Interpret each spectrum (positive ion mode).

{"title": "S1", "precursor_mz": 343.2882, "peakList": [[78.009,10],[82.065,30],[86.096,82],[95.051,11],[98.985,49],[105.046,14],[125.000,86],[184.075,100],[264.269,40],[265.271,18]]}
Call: By mass alone: 86.096 C5H12N+. It comes off at 5.0 min.

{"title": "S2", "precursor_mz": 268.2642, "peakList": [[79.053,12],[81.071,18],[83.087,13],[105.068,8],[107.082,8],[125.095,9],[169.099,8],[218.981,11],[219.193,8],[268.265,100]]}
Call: Ion formula probably C17H34NO+. It comes off at 3.7 min.

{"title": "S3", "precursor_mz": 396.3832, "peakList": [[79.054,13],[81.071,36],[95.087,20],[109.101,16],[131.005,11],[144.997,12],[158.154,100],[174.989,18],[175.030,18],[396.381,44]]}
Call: Ion formula probably C25H50NO2+. Estimated probability 0.57. It comes off at 4.6 min.
Annotated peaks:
  79.054 = C6H7+
  81.071 = C6H9+
  95.087 = C7H11+
  109.101 = C8H13+
  158.154 = C9H20NO+
  396.381 = C25H50NO2+ (precursor)

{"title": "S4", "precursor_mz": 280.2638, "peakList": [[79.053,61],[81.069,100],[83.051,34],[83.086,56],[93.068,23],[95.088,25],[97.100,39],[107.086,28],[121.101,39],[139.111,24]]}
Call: Ion formula probably C18H34NO+. Estimated probability 0.66. It comes off at 4.2 min.
Annotated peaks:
  79.053 = C6H7+
  81.069 = C6H9+
  83.051 = C5H7O+
  83.086 = C6H11+
  97.100 = C7H13+
  107.086 = C8H11+
  121.101 = C9H13+
  139.111 = C9H15O+

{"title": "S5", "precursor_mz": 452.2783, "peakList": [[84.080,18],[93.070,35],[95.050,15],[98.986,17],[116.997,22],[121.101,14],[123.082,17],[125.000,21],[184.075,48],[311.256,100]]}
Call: Ion formula probably C21H43NO7P+. Likely class: Glycerophospholipids. Estimated probability 0.58. It comes off at 2.9 min.
Annotated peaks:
  84.080 = C5H10N+
  93.070 = C7H9+
  95.050 = C6H7O+
  98.986 = H4O4P+
  121.101 = C9H13+
  123.082 = C8H11O+
  311.256 = C19H35O3+

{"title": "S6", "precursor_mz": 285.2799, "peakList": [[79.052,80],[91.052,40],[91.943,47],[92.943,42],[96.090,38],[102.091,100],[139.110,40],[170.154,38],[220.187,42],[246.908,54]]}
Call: Ion formula probably C18H37O2+. A better scan would help confirm this. It comes off at 4.6 min.

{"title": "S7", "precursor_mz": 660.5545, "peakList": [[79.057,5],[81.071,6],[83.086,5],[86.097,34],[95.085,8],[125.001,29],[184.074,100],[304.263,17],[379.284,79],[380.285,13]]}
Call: By mass alone: 86.097 C5H12N+, 83.086 C6H11+, 81.071 C6H9+. It comes off at 3.9 min.

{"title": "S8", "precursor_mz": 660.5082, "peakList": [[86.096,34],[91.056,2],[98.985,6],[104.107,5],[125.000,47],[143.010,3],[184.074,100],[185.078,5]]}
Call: By mass alone: 104.107 C5H14NO+, 86.096 C5H12N+. It comes off at 4.7 min.

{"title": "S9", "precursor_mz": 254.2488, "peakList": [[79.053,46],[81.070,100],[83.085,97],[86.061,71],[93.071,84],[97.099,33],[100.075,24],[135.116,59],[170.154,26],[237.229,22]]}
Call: Ion formula probably C16H32NO+. Estimated probability 0.57. It comes off at 3.4 min.
Annotated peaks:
  79.053 = C6H7+
  81.070 = C6H9+
  83.085 = C6H11+
  86.061 = C4H8NO+
  93.071 = C7H9+
  100.075 = C5H10NO+
  135.116 = C10H15+
  170.154 = C10H20NO+ (C6H12 lost)

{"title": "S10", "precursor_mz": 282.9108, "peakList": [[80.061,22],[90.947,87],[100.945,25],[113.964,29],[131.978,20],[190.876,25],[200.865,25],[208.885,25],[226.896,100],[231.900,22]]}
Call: No annotation. It comes off at 9.1 min.

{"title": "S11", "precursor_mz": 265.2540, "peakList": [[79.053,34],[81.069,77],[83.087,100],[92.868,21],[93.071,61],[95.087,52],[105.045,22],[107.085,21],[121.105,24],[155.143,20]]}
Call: Ion formula probably C18H33O+. Possibly formed in the source. Estimated probability 0.83. It comes off at 3.8 min.
Annotated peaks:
  79.053 = C6H7+
  81.069 = C6H9+
  83.087 = C6H11+
  93.071 = C7H9+
  95.087 = C7H11+
  107.085 = C8H11+
  155.143 = C10H19O+

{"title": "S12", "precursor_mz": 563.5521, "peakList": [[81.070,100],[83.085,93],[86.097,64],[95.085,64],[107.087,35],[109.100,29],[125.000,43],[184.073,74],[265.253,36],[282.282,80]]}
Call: The ion at 282.282 would be the monomer if this is a proton-bound dimer. By mass alone: 107.087 C8H11+, 86.097 C5H12N+, 83.085 C6H11+. Ranked ion formulas (unconfirmed): C36H71N2O2+ (88% of fragment height). It comes off at 3.9 min.

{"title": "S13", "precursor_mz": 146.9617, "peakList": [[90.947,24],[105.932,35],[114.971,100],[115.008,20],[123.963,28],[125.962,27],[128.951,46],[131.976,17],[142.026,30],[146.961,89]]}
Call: Neutral losses: H2O to 128.951. It comes off at 9.6 min.

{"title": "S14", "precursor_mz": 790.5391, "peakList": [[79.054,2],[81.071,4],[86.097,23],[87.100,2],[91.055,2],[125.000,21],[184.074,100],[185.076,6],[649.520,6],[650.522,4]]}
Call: Ion formula probably C45H77NO8P+. Likely class: Glycerophospholipids. Estimated probability 0.86. It comes off at 6.0 min.
Annotated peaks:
  86.097 = C5H12N+
  649.520 = C43H69O4+
  650.522 = C39H73NO4P+

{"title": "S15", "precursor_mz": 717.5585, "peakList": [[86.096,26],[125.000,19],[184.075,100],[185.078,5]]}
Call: Ion formula probably C39H78N2O7P+. It comes off at 4.5 min.
Annotated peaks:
  86.096 = C5H12N+

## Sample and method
Organism: Mus musculus
Mass spectrometer: maXis
Study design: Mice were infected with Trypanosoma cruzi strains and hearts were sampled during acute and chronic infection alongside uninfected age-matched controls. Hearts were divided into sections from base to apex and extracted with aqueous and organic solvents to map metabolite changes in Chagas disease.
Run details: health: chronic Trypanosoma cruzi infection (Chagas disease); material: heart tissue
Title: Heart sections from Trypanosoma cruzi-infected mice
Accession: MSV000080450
